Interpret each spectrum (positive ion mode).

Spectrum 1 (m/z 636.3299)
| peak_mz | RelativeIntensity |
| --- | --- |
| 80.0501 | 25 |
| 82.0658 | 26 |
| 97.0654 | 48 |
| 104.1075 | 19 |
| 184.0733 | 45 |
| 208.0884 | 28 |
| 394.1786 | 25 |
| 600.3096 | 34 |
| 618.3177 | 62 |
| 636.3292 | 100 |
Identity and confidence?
Precursor loses 2 H2O to 600.3096. Small ions: 104.1075 C5H14NO+, 97.0654 C6H9O+, 82.0658 C5H8N+, 80.0501 C5H6N+. Often a marker: 104.1075 (choline); isomers are possible. Formula: undetermined. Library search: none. RT 565 s.

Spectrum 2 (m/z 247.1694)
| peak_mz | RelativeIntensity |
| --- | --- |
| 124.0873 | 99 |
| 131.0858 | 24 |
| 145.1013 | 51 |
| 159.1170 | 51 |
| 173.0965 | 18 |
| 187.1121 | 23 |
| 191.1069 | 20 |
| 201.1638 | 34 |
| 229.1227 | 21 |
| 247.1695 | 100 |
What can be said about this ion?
Composition C16H23O2+; not identified further. RT 569 s.
Annotated peaks: 247.1695 C16H23O2+ precursor | 201.1638 C15H21+ (CH2O2 lost) | 191.1069 C12H15O2+ (C4H8 lost) | 187.1121 C13H15O+ (C3H8O lost) | 173.0965 C12H13O+ (C4H10O lost) | 159.1170 C12H15+ (C4H8O2 lost) | 131.0858 C10H11+

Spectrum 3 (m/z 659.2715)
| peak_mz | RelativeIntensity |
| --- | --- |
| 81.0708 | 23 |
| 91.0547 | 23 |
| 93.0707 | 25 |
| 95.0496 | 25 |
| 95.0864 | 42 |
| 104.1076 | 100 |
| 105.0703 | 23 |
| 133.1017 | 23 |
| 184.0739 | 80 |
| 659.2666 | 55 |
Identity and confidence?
Small ions: 105.0703 C8H9+, 104.1076 C5H14NO+, 95.0496 C6H7O+, 93.0707 C7H9+, 91.0547 C7H7+. Often a marker: 104.1076 (choline), 91.0547 (benzyl or tropylium); isomers are possible. Formula: undetermined. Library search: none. RT 576 s.

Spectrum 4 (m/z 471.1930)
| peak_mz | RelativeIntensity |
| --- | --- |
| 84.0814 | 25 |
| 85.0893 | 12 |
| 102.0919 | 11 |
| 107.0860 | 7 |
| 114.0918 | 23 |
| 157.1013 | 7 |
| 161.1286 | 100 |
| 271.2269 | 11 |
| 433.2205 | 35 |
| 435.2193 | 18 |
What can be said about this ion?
Small ions: 161.1286 C7H17N2O2+, 157.1013 C12H13+, 114.0918 C6H12NO+, 107.0860 C8H11+, 102.0919 C5H12NO+, 84.0814 C5H10N+. Often a marker: 84.0814 (lysine or pipecolate immonium); isomers are possible. Formula: undetermined. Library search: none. RT 557 s.

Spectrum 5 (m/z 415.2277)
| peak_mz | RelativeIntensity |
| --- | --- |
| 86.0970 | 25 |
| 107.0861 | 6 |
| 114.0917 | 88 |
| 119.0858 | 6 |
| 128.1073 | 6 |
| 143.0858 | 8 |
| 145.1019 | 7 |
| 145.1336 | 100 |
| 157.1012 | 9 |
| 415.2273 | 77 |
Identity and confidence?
Small ions: 157.1012 C12H13+, 145.1336 C7H17N2O+, 143.0858 C11H11+, 128.1073 C7H14NO+, 119.0858 C9H11+, 114.0917 C6H12NO+, 107.0861 C8H11+, 86.0970 C5H12N+. Often a marker: 86.0970 (leucine or isoleucine immonium); isomers are possible. Formula: undetermined. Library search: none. RT 556 s.

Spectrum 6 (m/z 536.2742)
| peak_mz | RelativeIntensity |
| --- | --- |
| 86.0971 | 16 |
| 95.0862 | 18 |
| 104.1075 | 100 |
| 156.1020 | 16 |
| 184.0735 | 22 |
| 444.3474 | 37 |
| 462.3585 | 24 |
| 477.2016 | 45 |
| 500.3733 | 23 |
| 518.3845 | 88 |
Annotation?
A weak lead: LPC 18:5, C26H44NO7P, [M+Na]+. This ion alone may not settle the call. RT 564 s.
Annotated peaks: 477.2016 C23H35NaO7P+ (C3H9N lost) | 156.1020 C8H14NO2+ | 104.1075 C5H14NO+ | 95.0862 C7H11+ | 86.0971 C5H12N+

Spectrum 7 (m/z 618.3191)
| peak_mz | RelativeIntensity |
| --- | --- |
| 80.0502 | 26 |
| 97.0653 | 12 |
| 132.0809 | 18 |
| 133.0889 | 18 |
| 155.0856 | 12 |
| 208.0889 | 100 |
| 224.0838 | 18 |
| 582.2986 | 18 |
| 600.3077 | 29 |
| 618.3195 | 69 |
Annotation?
Tentative formulas, best first: C33H49NO8P+ (score 0.88, explains 93%). The first would be C33H48NO8P as [M+H]+. Assuming C33H49NO8P+: assigned ions: 582.2986 C33H45NO6P+, 155.0856 C12H11+, 132.0809 C9H10N+, 97.0653 C6H9O+, 80.0502 C5H6N+. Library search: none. RT 558 s.

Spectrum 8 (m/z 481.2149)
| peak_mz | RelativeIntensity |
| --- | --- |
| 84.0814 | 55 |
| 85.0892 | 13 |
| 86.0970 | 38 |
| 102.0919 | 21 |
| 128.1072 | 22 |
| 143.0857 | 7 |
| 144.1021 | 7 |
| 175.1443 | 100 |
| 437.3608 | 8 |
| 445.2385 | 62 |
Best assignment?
Small ions: 144.1021 C7H14NO2+, 143.0857 C11H11+, 128.1072 C7H14NO+, 102.0919 C5H12NO+, 86.0970 C5H12N+, 84.0814 C5H10N+. Often a marker: 84.0814 (lysine or pipecolate immonium); isomers are possible. Formula: undetermined. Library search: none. RT 567 s.

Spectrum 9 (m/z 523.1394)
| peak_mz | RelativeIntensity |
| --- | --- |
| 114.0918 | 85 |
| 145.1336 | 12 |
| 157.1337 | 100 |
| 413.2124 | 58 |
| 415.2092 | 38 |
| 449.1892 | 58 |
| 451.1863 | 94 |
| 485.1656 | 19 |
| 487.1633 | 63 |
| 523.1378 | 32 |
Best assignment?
Precursor loses HCl to 487.1633. Small ions: 157.1337 C8H17N2O+, 145.1336 C7H17N2O+, 114.0918 C6H12NO+. Formula: undetermined. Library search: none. RT 570 s.

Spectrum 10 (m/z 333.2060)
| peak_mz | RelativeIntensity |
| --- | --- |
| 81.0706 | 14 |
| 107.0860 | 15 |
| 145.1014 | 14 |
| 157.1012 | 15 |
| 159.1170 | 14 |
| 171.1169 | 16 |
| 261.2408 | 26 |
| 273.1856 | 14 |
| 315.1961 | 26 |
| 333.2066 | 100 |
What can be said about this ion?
Composition C20H29O4+; not identified further. RT 558 s.
Annotated peaks: 333.2066 C20H29O4+ precursor | 315.1961 C20H27O3+ (H2O lost) | 273.1856 C18H25O2+ (C2H4O2 lost) | 171.1169 C13H15+ | 159.1170 C12H15+ | 157.1012 C12H13+ | 107.0860 C8H11+ | 81.0706 C6H9+

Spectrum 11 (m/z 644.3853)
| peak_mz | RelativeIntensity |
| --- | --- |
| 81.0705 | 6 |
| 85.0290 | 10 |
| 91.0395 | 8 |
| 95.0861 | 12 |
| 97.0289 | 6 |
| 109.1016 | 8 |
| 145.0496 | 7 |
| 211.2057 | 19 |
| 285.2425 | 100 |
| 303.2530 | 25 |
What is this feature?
Best ion formula, uncertain: C29H58NO14+. RT 576 s.
Annotated peaks: 285.2425 C17H33O3+ | 211.2057 C14H27O+ | 145.0496 C6H9O4+ | 109.1016 C8H13+ | 97.0289 C5H5O2+ | 95.0861 C7H11+ | 91.0395 C3H7O3+ | 85.0290 C4H5O2+ | 81.0705 C6H9+

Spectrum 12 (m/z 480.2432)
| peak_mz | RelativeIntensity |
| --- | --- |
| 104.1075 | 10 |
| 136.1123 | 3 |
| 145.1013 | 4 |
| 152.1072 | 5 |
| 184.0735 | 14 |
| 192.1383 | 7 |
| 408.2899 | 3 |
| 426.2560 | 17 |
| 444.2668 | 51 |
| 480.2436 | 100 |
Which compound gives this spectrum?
Small ions: 152.1072 C9H14NO+, 104.1075 C5H14NO+. Often a marker: 104.1075 (choline); isomers are possible. Formula: undetermined. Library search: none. RT 576 s.

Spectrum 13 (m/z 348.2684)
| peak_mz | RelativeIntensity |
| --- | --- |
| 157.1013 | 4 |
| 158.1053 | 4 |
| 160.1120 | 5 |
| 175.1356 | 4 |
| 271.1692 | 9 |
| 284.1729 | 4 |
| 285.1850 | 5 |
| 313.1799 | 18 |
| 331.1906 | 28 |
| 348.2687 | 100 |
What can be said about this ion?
Best ion formula, uncertain: C25H34N+. This ion alone may not settle the call. RT 555 s.

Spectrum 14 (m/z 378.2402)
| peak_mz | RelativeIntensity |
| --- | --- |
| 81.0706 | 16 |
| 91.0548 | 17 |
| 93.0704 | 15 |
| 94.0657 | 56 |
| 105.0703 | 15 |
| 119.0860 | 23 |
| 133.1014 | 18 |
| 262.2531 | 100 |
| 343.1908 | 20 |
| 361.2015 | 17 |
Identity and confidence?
Composition C18H37NO5P+; not identified further. Likely class: Organic phosphoric acids and derivatives. RT 566 s.
Annotated peaks: 119.0860 C9H11+ | 105.0703 C8H9+ | 94.0657 C6H8N+ | 93.0704 C7H9+ | 91.0548 C7H7+ | 81.0706 C6H9+

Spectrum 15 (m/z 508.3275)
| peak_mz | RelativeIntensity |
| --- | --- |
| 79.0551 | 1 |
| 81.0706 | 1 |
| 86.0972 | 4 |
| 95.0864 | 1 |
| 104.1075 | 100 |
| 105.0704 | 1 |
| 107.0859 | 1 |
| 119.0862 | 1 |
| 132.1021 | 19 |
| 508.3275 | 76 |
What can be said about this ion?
Likely CCC=CCC=CCC=CCC=CCC=CCC(=O)OCC(O)COC(OCC[N+](C)(C)C)C(=O)[O-] or a close isomer (C28H45NO7, [M+H]+). RT 574 s.
Chance of each structure for C28H45NO7 [M+H]+: 71% CCC=CCC=CCC=CCC=CCC=CCC(=O)OCC(O)COC(OCC[N+](C)(C)C)C(=O)[O-] | 29% something else
Annotated peaks: 508.3275 C28H46NO7+ precursor | 132.1021 C6H14NO2+ | 104.1075 C5H14NO+ | 86.0972 C5H12N+

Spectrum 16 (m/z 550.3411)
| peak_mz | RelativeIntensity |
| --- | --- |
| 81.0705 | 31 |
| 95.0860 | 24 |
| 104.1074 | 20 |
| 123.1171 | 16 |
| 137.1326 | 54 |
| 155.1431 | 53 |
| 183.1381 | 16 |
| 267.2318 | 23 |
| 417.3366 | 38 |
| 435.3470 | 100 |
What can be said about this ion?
Likely formula C27H48O8S ([M+NH4]+, ion C27H52NO8S+). RT 577 s.
Annotated peaks: 267.2318 C17H31O2+ | 183.1381 C11H19O2+ | 155.1431 C10H19O+ | 137.1326 C10H17+ | 123.1171 C9H15+ | 95.0860 C7H11+ | 81.0705 C6H9+

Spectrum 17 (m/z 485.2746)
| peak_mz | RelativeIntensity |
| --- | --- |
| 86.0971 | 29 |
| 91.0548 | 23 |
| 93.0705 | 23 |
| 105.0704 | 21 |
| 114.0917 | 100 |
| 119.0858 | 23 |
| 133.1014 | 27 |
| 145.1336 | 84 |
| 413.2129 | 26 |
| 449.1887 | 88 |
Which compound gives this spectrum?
Small ions: 145.1336 C7H17N2O+, 119.0858 C9H11+, 114.0917 C6H12NO+, 105.0704 C8H9+, 93.0705 C7H9+, 91.0548 C7H7+, 86.0971 C5H12N+. Often a marker: 91.0548 (benzyl or tropylium), 86.0971 (leucine or isoleucine immonium); isomers are possible. Formula: undetermined. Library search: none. RT 559 s.

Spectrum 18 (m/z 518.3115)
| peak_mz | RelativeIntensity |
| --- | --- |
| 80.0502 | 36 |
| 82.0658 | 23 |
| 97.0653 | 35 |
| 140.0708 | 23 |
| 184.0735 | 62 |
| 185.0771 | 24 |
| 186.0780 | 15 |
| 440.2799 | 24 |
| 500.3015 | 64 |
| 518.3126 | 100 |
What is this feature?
Precursor loses H2O to 500.3015. Small ions: 140.0708 C7H10NO2+, 97.0653 C6H9O+, 82.0658 C5H8N+, 80.0502 C5H6N+. Formula: undetermined. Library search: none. RT 564 s.

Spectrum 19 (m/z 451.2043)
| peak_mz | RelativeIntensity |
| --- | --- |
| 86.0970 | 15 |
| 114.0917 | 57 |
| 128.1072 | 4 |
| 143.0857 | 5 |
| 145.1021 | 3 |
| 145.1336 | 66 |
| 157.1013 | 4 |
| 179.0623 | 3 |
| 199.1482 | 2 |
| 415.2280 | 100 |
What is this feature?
Precursor loses HCl to 415.2280. Small ions: 145.1336 C7H17N2O+, 114.0917 C6H12NO+, 86.0970 C5H12N+. Formula: undetermined. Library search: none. RT 554 s.

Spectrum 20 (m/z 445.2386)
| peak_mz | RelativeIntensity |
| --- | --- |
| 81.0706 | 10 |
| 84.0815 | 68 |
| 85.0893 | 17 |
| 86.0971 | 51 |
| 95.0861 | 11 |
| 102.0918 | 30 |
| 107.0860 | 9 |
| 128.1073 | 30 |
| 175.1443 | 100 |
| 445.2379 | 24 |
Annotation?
Small ions: 128.1073 C7H14NO+, 107.0860 C8H11+, 102.0918 C5H12NO+, 95.0861 C7H11+, 86.0971 C5H12N+, 84.0815 C5H10N+, 81.0706 C6H9+. Often a marker: 86.0971 (leucine or isoleucine immonium), 84.0815 (lysine or pipecolate immonium); isomers are possible. Formula: undetermined. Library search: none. RT 568 s.

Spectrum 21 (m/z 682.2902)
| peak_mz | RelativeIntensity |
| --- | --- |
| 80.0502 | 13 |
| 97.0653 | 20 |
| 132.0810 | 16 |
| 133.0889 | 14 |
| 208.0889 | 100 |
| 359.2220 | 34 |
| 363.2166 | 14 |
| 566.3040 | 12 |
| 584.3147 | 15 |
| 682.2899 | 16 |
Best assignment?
Precursor loses H3PO4 to 584.3147. Small ions: 132.0810 C9H10N+, 97.0653 C6H9O+, 80.0502 C5H6N+. Formula: undetermined. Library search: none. RT 563 s.

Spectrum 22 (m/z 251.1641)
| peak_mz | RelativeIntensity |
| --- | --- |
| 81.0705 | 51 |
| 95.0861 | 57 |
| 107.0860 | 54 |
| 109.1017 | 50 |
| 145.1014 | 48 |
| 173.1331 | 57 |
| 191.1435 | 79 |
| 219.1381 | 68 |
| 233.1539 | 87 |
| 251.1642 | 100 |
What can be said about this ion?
Precursor loses H2O to 233.1539, CH4O to 219.1381, C2H4O2 to 191.1435. Small ions: 173.1331 C13H17+, 109.1017 C8H13+, 107.0860 C8H11+, 95.0861 C7H11+, 81.0705 C6H9+. Formula: undetermined. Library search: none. RT 564 s.

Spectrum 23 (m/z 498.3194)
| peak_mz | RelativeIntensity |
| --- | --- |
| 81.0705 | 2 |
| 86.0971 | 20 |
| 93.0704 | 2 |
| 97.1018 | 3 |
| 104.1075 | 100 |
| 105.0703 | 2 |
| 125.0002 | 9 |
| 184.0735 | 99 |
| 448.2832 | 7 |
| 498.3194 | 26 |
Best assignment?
A weak lead: LPC 15:0;O, C23H48NO8P, [M+H]+. RT 568 s.
Annotated peaks: 498.3194 C23H49NO8P+ precursor | 448.2832 C22H43NO6P+ (CH6O2 lost) | 184.0735 C5H15NO4P+ | 125.0002 C2H6O4P+ | 104.1075 C5H14NO+ | 86.0971 C5H12N+

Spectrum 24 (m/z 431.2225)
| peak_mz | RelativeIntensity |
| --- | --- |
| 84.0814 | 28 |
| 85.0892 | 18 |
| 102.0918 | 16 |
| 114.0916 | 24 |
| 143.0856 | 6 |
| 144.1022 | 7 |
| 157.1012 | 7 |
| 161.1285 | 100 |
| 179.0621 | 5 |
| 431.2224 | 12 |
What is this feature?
Small ions: 144.1022 C7H14NO2+, 143.0856 C11H11+, 114.0916 C6H12NO+, 102.0918 C5H12NO+, 84.0814 C5H10N+. Often a marker: 84.0814 (lysine or pipecolate immonium); isomers are possible. Formula: undetermined. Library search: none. RT 556 s.

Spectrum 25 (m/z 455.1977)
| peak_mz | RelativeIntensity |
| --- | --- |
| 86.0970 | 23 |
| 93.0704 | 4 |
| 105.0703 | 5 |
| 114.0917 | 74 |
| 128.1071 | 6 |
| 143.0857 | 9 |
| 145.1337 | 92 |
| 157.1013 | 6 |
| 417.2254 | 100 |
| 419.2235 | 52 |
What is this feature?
Precursor loses HCl to 419.2235. Small ions: 157.1013 C12H13+, 145.1337 C7H17N2O+, 143.0857 C11H11+, 128.1071 C7H14NO+, 114.0917 C6H12NO+, 86.0970 C5H12N+. Formula: undetermined. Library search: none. RT 555 s.

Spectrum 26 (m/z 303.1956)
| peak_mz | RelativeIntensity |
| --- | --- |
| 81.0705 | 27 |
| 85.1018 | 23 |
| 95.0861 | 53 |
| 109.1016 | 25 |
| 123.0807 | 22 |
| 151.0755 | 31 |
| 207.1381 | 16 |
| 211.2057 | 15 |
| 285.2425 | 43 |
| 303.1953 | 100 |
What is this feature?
Small ions: 123.0807 C8H11O+, 109.1016 C8H13+, 95.0861 C7H11+, 85.1018 C6H13+, 81.0705 C6H9+. Formula: undetermined. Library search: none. RT 575 s.

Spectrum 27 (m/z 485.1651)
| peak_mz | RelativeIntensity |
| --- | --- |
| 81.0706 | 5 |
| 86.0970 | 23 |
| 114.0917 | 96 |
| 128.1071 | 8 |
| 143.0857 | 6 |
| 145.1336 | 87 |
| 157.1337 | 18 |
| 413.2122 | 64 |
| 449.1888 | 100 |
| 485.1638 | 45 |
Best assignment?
Small ions: 157.1337 C8H17N2O+, 145.1336 C7H17N2O+, 143.0857 C11H11+, 128.1071 C7H14NO+, 114.0917 C6H12NO+, 86.0970 C5H12N+, 81.0706 C6H9+. Often a marker: 86.0970 (leucine or isoleucine immonium); isomers are possible. Formula: undetermined. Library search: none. RT 561 s.

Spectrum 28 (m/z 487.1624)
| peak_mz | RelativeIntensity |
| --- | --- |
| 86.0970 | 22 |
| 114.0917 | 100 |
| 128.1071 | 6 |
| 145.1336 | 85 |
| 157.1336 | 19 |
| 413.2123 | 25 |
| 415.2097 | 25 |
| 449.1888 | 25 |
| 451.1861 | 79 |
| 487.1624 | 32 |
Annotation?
Precursor loses HCl to 451.1861. Small ions: 157.1336 C8H17N2O+, 145.1336 C7H17N2O+, 128.1071 C7H14NO+, 114.0917 C6H12NO+, 86.0970 C5H12N+. Often a marker: 86.0970 (leucine or isoleucine immonium); isomers are possible. Formula: undetermined. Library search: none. RT 561 s.

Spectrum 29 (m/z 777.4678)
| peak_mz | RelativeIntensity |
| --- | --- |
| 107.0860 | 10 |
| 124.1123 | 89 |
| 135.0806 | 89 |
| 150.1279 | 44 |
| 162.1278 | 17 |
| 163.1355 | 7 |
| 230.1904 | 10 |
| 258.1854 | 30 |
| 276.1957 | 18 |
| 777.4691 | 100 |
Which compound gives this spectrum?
Small ions: 162.1278 C11H16N+, 150.1279 C10H16N+, 135.0806 C9H11O+, 124.1123 C8H14N+, 107.0860 C8H11+. Formula: undetermined. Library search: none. RT 565 s.

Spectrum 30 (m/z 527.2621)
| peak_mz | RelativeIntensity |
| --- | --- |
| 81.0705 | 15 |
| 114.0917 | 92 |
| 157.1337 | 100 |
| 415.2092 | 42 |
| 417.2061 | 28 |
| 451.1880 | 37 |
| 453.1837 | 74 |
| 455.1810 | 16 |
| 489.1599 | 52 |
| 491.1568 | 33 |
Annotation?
Best ion formula, uncertain: C23H44O11P+. A better scan would help confirm this. Much of the strong signal is not assigned to this ion. RT 570 s.

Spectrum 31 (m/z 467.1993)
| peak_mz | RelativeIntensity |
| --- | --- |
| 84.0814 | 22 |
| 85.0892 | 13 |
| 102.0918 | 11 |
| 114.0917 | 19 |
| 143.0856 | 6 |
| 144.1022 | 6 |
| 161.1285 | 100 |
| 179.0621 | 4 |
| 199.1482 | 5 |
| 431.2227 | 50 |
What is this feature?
Small ions: 144.1022 C7H14NO2+, 143.0856 C11H11+, 114.0917 C6H12NO+, 102.0918 C5H12NO+, 84.0814 C5H10N+. Often a marker: 84.0814 (lysine or pipecolate immonium); isomers are possible. Formula: undetermined. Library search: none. RT 556 s.

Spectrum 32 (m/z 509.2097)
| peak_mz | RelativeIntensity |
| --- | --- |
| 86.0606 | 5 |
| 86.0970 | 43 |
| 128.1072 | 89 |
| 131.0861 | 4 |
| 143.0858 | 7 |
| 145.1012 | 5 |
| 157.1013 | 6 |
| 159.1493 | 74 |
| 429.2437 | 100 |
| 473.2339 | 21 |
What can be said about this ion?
Precursor loses HCl to 473.2339. Small ions: 159.1493 C8H19N2O+, 157.1013 C12H13+, 143.0858 C11H11+, 128.1072 C7H14NO+, 86.0970 C5H12N+, 86.0606 C4H8NO+. Formula: undetermined. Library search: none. RT 559 s.

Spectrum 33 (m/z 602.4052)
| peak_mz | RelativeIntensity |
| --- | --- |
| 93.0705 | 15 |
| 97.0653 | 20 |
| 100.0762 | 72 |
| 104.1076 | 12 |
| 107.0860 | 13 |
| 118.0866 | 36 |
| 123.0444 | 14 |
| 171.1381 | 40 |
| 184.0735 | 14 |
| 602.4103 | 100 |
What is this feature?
Best ion formula, uncertain: C35H56NO7+. RT 557 s.
Annotated peaks: 602.4103 C35H56NO7+ precursor | 184.0735 C9H12O4+• | 171.1381 C10H19O2+ | 123.0444 C7H7O2+ | 118.0866 C5H12NO2+ | 107.0860 C8H11+ | 104.1076 C5H14NO+ | 100.0762 C5H10NO+ | 97.0653 C6H9O+ | 93.0705 C7H9+

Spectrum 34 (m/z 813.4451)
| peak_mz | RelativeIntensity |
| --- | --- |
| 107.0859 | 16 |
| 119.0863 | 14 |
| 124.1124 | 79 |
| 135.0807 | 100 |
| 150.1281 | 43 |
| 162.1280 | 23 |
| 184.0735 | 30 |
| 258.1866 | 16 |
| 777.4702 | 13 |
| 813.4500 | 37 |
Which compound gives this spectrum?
Precursor loses HCl to 777.4702. Small ions: 162.1280 C11H16N+, 150.1281 C10H16N+, 135.0807 C9H11O+, 124.1124 C8H14N+, 119.0863 C9H11+, 107.0859 C8H11+. Formula: undetermined. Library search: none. RT 573 s.

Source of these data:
Source given for the study: environmental samples
Instrument: Q Exactive
Preparation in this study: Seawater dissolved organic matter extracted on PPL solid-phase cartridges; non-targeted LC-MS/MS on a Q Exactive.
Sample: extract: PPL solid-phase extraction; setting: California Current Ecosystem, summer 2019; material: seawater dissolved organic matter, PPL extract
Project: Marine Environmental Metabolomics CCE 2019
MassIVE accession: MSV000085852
